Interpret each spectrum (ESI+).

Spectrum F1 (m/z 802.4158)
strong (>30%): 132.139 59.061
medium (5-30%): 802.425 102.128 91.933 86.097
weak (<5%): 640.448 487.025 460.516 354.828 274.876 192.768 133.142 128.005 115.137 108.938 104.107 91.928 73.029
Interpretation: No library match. No confident formula. By mass alone: 132.139 C7H18NO+, 102.128 C6H16N+, 86.097 C5H12N+, 59.061 C2H7N2+. Retention 259 s.

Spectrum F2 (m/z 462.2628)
strong (>30%): 103.040 [C4H7O3+] 59.061
medium (5-30%): 462.259 319.096 [C14H20ClO6+] 281.168 [C17H26ClO+] 243.078 [C12H16ClO3+] 155.026 [C8H8ClO+] 88.113 71.086 [C5H11+]
weak (<5%): 369.219 [C21H34ClO3+ (C2H7NO3 lost)] 282.170 104.043 85.102 [C6H13+] 57.071
Interpretation: Best ion formula, uncertain: C23H41ClNO6+. Confidence 0.61. Retention 259 s.
Possible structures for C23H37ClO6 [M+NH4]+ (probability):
- CCCCCCCCCc1ccc(OCCOCCOCCOCC(=O)O)c(Cl)c1 (in silico) 0.12
- something else 0.88

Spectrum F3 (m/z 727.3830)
strong (>30%): 59.061 [C2H7N2+]
medium (5-30%): 727.386 [precursor] 88.113 [C5H14N+]
Interpretation: Best ion formula, uncertain: C36H61N2O9P2+. Another ion of the same compound would help confirm this. Confidence 0.73. Retention 259 s.

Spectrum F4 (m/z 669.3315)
strong (>30%): 669.333 [precursor] 369.183 [C19H30O5P+] 313.120 [C15H22O5P+] 189.031 [C7H10O4P+] 181.026 [C5H10O5P+] 83.050 [C5H7O+]
medium (5-30%): 614.273 613.270 [C30H47O9P2+ (C4H8 lost)] 557.208 [C26H39O9P2+] 370.186 283.110 [C14H20O4P+] 245.094 [C11H18O4P+] 241.063 [C11H14O4P+] 227.047 [C10H12O4P+] 175.016 [C6H8O4P+] 147.117 [C11H15+] 57.071 [C4H9+]
weak (<5%): 558.212 501.146 314.125 257.058 [C11H14O5P+] 239.047 182.030 147.081 129.070 [C10H9+] 91.055 84.053 59.061 55.055
Interpretation: Ion C34H55O9P2+, likely [M+H]+ of C34H54O9P2; structure open. Confidence 0.84. Retention 260 s.
Possible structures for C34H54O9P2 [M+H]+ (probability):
- COP(=O)(OCC1(CO)COP(=O)(Oc2ccc(C(C)(C)C)cc2C(C)(C)C)OC1)Oc1ccc(C(C)(C)C)cc1C(C)(C)C (in silico) 0.19
- something else 0.81

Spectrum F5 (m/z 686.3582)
strong (>30%): 669.333 [C34H55O9P2+ (NH3 lost)] 369.183 [C19H30O5P+] 181.026 [C5H10O5P+]
medium (5-30%): 670.337 613.270 [C30H47O9P2+ (C4H11N lost)] 557.208 [C26H39O9P2+] 313.121 [C15H22O5P+] 283.110 [C14H20O4P+] 227.047 [C10H12O4P+] 189.032 [C7H10O4P+] 147.117 [C11H15+] 83.050 [C5H7O+]
weak (<5%): 614.272 558.211 370.187 257.058 245.094 [C11H18O4P+] 241.062 175.016 57.071 [C4H9+]
Interpretation: Ion C34H58NO9P2+, likely [M+NH4]+ of C34H54O9P2; structure open. Confidence 0.80. Retention 260 s.

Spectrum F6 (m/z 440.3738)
strong (>30%): 440.375 [precursor] 99.045 [C5H7O2+]
medium (5-30%): 423.189 405.277 317.126 263.237 [C18H31O+] 245.226 133.086 109.102 [C8H13+] 95.086 [C7H11+] 89.060 81.071 [C6H9+] 71.086 [C5H11+] 67.055 [C5H7+] 57.071 [C4H9+]
weak (<5%): 424.192 373.250 355.284 [C21H39O4+ (C5H11N lost)] 337.275 [C21H37O3+] 318.129 239.149 161.133 147.066 135.117 129.055 [C6H9O3+] 121.102 119.086 111.045 107.086 101.060 100.048 97.102 85.102 [C6H13+] 83.086 71.050 [C4H7O+] 69.071
Interpretation: Best ion formula, uncertain: C26H50NO4+. Confidence 0.80. Retention 261 s.

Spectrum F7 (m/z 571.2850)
strong (>30%): 301.158 [C17H21N2O3+] 245.094 [C13H13N2O3+] 189.032 [C9H5N2O3+] 159.081 [C11H11O+] 147.081 [C10H11O+] 107.050 [C7H7O+] 104.108 [C5H14NO+] 89.060
medium (5-30%): 571.281 [precursor] 553.432 540.320 315.128 258.110 184.074 144.057 133.086 131.086 [C10H11+] 129.070 [C10H9+] 125.000 [C4HN2O3+] 91.055 [C7H7+] 88.113 [C5H14N+] 86.097 [C5H12N+] 85.102 [C6H13+] 83.050 [C5H7O+] 59.061 [C2H7N2+] 57.071 [C4H9+]
weak (<5%): 554.436 553.268 160.084 133.065 [C9H9O+] 131.050 [C9H7O+] 119.087 [C9H11+] 117.070 [C9H9+] 79.055 [C6H7+] 73.029 [C3H5O2+] 71.086 [C5H11+]
Interpretation: Best ion formula, uncertain: C34H39N2O6+. This spectrum alone may not be enough to confirm it. Confidence 0.55. Retention 261 s.
Possible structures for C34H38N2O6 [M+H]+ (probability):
- O=C(C1C=CC(c2ccc3c(c2)OCO3)C(C=Cc2ccc3c(c2)OCO3)C1C(=O)N1CCCCC1)N1CCCCC1 0.16
- O=C(C1C=CC(c2ccc3c(c2)OCO3)C(C(=O)N2CCCCC2)C1C=Cc1ccc2c(c1)OCO2)N1CCCCC1 0.07
- Pipercyclobutanamide A(rel), O=C(C=CC1C(C=Cc2ccc3c(c2)OCO3)C(C(=O)N2CCCCC2)C1c1ccc2c(c1)OCO2)N1CCCCC1 0.03
- O=C(C=CC1C(c2ccc3c(c2)OCO3)C=CC(C(=O)N2CCCCC2)C1c1ccc2c(c1)OCO2)N1CCCCC1 0.03
- something else 0.71

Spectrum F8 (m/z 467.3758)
strong (>30%): 431.354 [C28H47O3+ (2 H2O lost)] 413.339 403.358 [C27H47O2+ (CH2O2 + H2O lost)] 95.086 [C7H11+] 71.086 [C5H11+]
medium (5-30%): 450.366 449.360 432.356 414.350 404.359 387.329 [C26H43O2+ (C2H8O3 lost)] 317.249 291.232 [C19H31O2+] 255.233 [C16H31O2+] 184.075 177.164 [C13H21+] 175.148 [C13H19+] 149.133 [C11H17+] 145.102 [C11H13+] 141.128 [C9H17O+] 135.117 [C10H15+] 121.102 [C9H13+] 109.102 [C8H13+] 107.086 [C8H11+] 99.081 [C6H11O+] 97.102 [C7H13+] 93.071 [C7H9+] 91.929 89.060 88.113 81.071 [C6H9+] 73.029 [C3H5O2+] 69.071 [C5H9+] 67.055 [C5H7+] 59.061 57.071 [C4H9+]
Interpretation: Best ion formula, uncertain: C28H51O5+. A better scan would help confirm this. Confidence 0.70. Retention 262 s.

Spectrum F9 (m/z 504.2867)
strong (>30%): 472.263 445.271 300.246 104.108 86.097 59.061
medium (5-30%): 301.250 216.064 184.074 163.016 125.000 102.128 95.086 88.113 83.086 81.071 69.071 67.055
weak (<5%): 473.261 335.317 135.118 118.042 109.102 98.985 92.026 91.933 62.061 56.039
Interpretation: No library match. No confident formula. Losses from the precursor: CH4O to 472.263. By mass alone: 104.108 C5H14NO+, 102.128 C6H16N+, 95.086 C7H11+, 88.113 C5H14N+, 86.097 C5H12N+, 83.086 C6H11+, 81.071 C6H9+, 69.071 C5H9+, 67.055 C5H7+, 59.061 C2H7N2+. Retention 262 s.

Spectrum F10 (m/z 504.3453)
strong (>30%): 504.346 [precursor] 300.245 86.097 [C5H12N+]
medium (5-30%): 472.261 445.272 [C23H42O6P+ (C3H9N lost)] 301.250 163.016 [C5H8O4P+] 125.000 [C2H6O4P+] 104.108 [C5H14NO+] 102.128 [C6H16N+] 91.931 59.061
weak (<5%): 473.261 446.273 355.766 349.085 265.842 216.064 [C5H15NO6P+] 184.074 118.042 109.102 [C8H13+] 98.985 95.086 93.071 89.060 88.113 [C5H14N+] 83.086 [C6H11+] 83.050 81.071 71.086 71.074 69.071 [C5H9+] 67.055 [C5H7+] 56.039 55.055
Interpretation: Best ion formula, uncertain: C26H51NO6P+. Likely class: Glycerophospholipids. A better scan would help confirm this. Confidence 0.82. Retention 263 s.

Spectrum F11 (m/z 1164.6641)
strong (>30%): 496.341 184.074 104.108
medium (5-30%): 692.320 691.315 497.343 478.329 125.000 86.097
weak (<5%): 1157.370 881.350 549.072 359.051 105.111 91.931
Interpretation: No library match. No confident formula. By mass alone: 104.108 C5H14NO+, 86.097 C5H12N+. Retention 263 s.

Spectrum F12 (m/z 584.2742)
strong (>30%): 315.128 [C17H25Cl2O+] 103.040 [C4H7O3+]
medium (5-30%): 584.277 [precursor] 403.182 [C21H33Cl2O3+] 359.156 [C19H29Cl2O2+] 316.132 89.061 88.113 73.029 [C3H5O2+]
weak (<5%): 329.143 [C18H27Cl2O+] 235.117 203.003 147.066 [C6H11O4+] 133.087 104.043 71.086 59.050 [C3H7O+]
Interpretation: Best ion formula, uncertain: C27H48Cl2NO8+. Confidence 0.65. Retention 264 s.
Possible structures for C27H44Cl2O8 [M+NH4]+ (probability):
- CCCCCCCCCc1cc(Cl)c(OCCOCCOCCOCCOCCOCC(=O)O)c(Cl)c1 (in silico) 0.08
- CCCCCCCCCc1ccc(OCCOCCOCCOCCOCCOCC(=O)O)c(Cl)c1Cl (in silico) 0.03
- something else 0.89

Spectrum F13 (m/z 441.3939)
strong (>30%): 407.275 263.238 245.227 147.065 [C6H11O4+] 129.055 [C6H9O3+] 111.045 [C6H7O2+] 109.102 [C8H13+] 101.061 [C5H9O2+] 99.045 [C5H7O2+] 95.086 [C7H11+] 89.061 85.102 [C6H13+] 81.071 [C6H9+] 71.086 [C5H11+] 67.055 [C5H7+] 57.071 [C4H9+]
medium (5-30%): 425.185 406.280 405.277 355.285 [C21H39O4+ (C6H14 lost)] 337.274 264.241 246.230 161.132 [C12H17+] 149.133 [C11H17+] 133.086 123.117 [C9H15+] 121.102 [C9H13+] 119.086 [C9H11+] 107.086 [C8H11+] 97.102 [C7H13+] 93.070 [C7H9+] 83.086 [C6H11+] 79.055 [C6H7+] 69.071 [C5H9+] 59.061
Interpretation: Ion C27H53O4+, likely [M+H]+ of C27H52O4; structure open. Likely class: Fatty Acyls. Confidence 0.86. Retention 264 s.

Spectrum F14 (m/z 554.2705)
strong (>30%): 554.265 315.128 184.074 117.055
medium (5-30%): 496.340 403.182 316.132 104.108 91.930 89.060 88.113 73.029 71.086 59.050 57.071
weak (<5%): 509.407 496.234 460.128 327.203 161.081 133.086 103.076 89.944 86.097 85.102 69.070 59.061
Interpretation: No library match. No confident formula. By mass alone: 117.055 C5H9O3+, 104.108 C5H14NO+, 89.060 C4H9O2+, 88.113 C5H14N+, 73.029 C3H5O2+, 71.086 C5H11+, 59.050 C3H7O+, 57.071 C4H9+. Retention 264 s.

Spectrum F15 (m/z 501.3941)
strong (>30%): 501.396 [precursor] 95.086 [C7H11+] 88.113 85.102 [C6H13+] 81.071 [C6H9+] 71.087 [C5H11+] 67.055 [C5H7+] 57.071 [C4H9+]
medium (5-30%): 479.780 465.377 [C32H49O2+ (2 H2O lost)] 299.258 [C18H35O3+] 297.242 [C18H33O3+] 175.149 [C13H19+] 161.133 [C12H17+] 147.065 [C6H11O4+] 135.117 [C10H15+] 133.102 [C10H13+] 129.055 [C6H9O3+] 121.101 [C9H13+] 119.086 [C9H11+] 111.044 [C6H7O2+] 109.102 [C8H13+] 107.086 [C8H11+] 105.070 [C8H9+] 101.061 [C5H9O2+] 97.102 [C7H13+] 93.071 [C7H9+] 91.930 85.968 83.086 [C6H11+] 69.071 [C5H9+] 59.061 55.055 [C4H7+]
Interpretation: The ion is C32H53O4+. A better scan would help confirm this. Confidence 0.95. Retention 265 s.

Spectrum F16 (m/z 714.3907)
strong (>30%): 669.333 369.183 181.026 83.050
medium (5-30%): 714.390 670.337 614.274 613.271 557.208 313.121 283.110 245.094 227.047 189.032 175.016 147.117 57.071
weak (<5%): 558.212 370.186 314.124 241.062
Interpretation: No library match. No confident formula. Losses from the precursor: C2H7N to 669.333. By mass alone: 57.071 C4H9+. Retention 266 s.

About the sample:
Sample origin: Homo sapiens
MS platform: Q-Exactive
Preparation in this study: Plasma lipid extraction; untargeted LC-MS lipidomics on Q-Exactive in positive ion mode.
Method: positive mode LC-MS, Q-Exactive
Material: plasma
Clinical group: normal control
Title: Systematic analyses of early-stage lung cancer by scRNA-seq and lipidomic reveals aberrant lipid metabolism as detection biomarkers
